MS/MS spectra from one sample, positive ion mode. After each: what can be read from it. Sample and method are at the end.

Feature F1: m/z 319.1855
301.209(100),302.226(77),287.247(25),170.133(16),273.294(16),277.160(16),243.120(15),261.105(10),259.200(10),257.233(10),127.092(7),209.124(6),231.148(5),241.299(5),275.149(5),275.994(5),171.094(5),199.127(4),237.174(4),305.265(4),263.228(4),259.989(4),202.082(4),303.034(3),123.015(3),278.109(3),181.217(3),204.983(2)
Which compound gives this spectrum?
Ion formula probably C14H27N2O6+. Another ion of the same compound would help confirm this. Much of the strong signal is not assigned to this ion. Eluted at 7.5 min.

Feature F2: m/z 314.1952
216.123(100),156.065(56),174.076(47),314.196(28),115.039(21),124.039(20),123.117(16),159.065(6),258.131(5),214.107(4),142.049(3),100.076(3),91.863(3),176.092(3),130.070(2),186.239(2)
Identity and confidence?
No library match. Ranked ion formulas (unconfirmed): C16H28NO5+, score 0.90. Under C16H28NO5+: fragments: 216.123 C10H18NO4+, 174.076 C7H12NO4+, 159.065 C7H11O4+, 156.065 C7H10NO3+, 124.039 C6H6NO2+, 123.117 C9H15+, 115.039 C5H7O3+. Eluted at 7.3 min.

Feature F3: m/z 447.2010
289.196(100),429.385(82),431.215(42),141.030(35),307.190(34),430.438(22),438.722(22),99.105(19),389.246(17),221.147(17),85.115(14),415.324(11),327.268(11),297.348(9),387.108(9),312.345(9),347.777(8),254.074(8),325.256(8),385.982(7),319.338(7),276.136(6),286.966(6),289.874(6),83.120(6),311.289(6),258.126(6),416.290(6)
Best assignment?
Ion formula probably C24H31O8+. Much of the strong signal is not assigned to this ion. Eluted at 6.9 min.

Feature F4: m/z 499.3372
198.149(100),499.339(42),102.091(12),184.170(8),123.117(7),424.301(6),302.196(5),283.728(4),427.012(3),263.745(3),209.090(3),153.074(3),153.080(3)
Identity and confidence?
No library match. Ranked ion formulas (unconfirmed): C26H47N2O7+, score 0.38. Low-mass fragments fit 123.117 C9H15+. Eluted at 5.4 min.

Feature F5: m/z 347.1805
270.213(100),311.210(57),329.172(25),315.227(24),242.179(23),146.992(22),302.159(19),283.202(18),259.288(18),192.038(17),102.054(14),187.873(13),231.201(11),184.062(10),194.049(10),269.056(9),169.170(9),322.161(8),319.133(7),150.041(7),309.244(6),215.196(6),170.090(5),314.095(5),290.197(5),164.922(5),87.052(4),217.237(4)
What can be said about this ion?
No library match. Formula: undetermined. Precursor loses CH3NO to 302.159. Low-mass fragments fit 169.170 C10H21N2+, 102.054 C4H8NO2+. Eluted at 4.4 min.

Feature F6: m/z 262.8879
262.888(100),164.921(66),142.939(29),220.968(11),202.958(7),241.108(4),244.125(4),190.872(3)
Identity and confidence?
Likely inorganic or metal-containing ion. Eluted at 2.2 min.

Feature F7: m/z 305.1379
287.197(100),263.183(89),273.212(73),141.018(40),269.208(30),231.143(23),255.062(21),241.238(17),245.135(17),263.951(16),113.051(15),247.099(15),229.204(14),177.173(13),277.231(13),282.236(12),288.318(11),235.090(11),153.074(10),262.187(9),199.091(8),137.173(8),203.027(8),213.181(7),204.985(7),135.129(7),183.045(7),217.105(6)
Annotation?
Ion formula C17H21O5+; adduct and structure open. A better scan would help confirm this. Much of the strong signal is not assigned to this ion. Eluted at 6.0 min.

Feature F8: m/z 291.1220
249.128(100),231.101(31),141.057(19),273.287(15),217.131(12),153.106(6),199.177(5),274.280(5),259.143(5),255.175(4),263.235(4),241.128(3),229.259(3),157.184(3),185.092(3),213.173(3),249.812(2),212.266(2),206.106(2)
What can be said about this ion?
Ion formula C16H19O5+; adduct and structure open. A better scan would help confirm this. Much of the strong signal is not assigned to this ion. Eluted at 5.2 min.

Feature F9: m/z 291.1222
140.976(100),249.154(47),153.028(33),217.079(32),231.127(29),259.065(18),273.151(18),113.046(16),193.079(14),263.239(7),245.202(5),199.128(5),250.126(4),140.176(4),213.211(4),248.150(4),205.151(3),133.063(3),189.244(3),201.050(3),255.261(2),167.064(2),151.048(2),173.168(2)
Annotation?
Ion formula C16H19O5+; adduct and structure open. A better scan would help confirm this. Much of the strong signal is not assigned to this ion. Eluted at 6.2 min.

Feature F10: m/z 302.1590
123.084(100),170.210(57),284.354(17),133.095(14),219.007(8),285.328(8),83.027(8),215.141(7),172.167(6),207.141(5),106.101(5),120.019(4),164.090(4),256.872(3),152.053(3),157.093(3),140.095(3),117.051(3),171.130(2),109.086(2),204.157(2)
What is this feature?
Ion formula probably C14H24NO6+. Another ion of the same compound would help confirm this. Much of the strong signal is not assigned to this ion. Eluted at 7.5 min.

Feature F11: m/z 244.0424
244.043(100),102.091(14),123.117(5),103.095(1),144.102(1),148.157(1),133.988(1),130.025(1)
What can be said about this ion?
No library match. Formula: undetermined. Eluted at 5.4 min.

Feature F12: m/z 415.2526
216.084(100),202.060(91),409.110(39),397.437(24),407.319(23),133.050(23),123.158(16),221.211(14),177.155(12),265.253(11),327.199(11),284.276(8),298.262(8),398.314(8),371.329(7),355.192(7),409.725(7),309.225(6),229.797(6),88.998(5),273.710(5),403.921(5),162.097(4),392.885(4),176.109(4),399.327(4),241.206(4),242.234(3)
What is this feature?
Ion formula C18H39O10+; adduct and structure open. A better scan would help confirm this. Much of the strong signal is not assigned to this ion. Eluted at 3.8 min.

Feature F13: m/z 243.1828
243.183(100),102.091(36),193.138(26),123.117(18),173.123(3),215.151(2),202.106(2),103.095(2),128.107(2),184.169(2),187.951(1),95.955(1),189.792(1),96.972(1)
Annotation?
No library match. Formula: undetermined. Low-mass fragments fit 123.117 C9H15+, 102.091 C5H12NO+. Eluted at 5.6 min.

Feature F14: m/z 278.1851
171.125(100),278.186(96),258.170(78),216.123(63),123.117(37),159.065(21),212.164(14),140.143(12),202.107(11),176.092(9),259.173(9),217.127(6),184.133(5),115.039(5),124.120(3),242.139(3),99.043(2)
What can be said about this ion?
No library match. Formula: undetermined. Low-mass fragments fit 140.143 C9H18N+, 123.117 C9H15+. Eluted at 6.9 min.

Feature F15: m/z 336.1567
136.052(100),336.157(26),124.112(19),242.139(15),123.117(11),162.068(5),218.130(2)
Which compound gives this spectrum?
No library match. Ranked ion formulas (unconfirmed): C14H27NO6P+, score 0.67. If right, neutral C14H26NO6P, [M+H]+. Under C14H27NO6P+: peaks explained: 124.112 C8H14N+, 123.117 C9H15+. Eluted at 4.3 min.

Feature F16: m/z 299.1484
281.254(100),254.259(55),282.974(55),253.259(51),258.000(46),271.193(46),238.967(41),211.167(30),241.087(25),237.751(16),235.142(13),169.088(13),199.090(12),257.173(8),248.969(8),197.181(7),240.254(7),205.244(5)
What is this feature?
Ion formula probably C15H23O6+. Another ion of the same compound would help confirm this. Much of the strong signal is not assigned to this ion. Eluted at 4.1 min.

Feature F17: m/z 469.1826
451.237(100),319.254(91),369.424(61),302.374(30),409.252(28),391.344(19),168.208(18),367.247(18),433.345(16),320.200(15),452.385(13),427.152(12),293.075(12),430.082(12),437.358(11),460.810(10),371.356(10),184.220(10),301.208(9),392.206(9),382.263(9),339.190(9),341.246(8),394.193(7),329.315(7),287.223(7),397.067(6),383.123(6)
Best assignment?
Ion formula probably C24H30NaO8+. Much of the strong signal is not assigned to this ion. Eluted at 6.9 min.

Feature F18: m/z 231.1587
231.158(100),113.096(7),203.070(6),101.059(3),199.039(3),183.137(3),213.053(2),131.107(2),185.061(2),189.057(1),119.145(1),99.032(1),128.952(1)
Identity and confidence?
Ion formula probably C12H23O4+. Eluted at 5.7 min.

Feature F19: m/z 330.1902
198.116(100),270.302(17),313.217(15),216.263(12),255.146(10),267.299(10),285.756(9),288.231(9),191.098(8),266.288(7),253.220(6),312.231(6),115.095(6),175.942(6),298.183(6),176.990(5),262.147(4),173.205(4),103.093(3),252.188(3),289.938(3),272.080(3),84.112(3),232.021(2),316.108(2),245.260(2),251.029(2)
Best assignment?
Ion formula probably C16H28NO6+. Much of the strong signal is not assigned to this ion. Eluted at 5.0 min.

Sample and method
Source: Papio anubis
Instrument: LTQ Orbitrap Velos (Thermo Scientific)
Preparation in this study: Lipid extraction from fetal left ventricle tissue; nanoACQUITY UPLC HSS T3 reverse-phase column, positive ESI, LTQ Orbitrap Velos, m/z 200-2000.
Sample metadata: material: fetal cardiac tissue
Study: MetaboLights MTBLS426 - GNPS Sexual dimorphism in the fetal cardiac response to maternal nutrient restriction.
